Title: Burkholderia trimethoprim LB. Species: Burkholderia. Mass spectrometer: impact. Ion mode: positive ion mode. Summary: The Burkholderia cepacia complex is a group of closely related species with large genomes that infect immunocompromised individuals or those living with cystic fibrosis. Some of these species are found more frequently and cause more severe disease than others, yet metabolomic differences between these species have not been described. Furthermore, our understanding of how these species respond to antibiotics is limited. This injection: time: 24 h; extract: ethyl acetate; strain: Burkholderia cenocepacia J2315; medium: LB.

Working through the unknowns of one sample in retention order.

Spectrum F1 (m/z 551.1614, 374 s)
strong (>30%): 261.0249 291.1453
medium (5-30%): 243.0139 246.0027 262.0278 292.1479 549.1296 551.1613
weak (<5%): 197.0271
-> Candidate ion formulas, none certain: C19H35O16S+, score 0.24.

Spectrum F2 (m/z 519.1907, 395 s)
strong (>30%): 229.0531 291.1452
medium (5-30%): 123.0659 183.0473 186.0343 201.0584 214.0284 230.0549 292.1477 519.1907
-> Candidate ion formulas, none certain: C24H31N4O7S+, score 0.08.

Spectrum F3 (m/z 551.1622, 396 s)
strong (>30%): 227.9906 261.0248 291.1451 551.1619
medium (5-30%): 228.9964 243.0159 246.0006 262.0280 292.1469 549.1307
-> Candidate ion formulas, none certain: C23H35O11S2+, score 0.14.

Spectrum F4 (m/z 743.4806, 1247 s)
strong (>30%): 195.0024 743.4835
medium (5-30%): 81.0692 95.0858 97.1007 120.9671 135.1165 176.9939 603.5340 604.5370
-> Ion formula probably C38H73NaO10P+.
Peak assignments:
  743.4835 C38H73NaO10P+ precursor
  603.5340 C37H72NaO4+ loss of CHO6P
  195.0024 C3H9NaO6P+
  135.1165 C10H15+
  97.1007 C7H13+
  95.0858 C7H11+
  81.0692 C6H9+
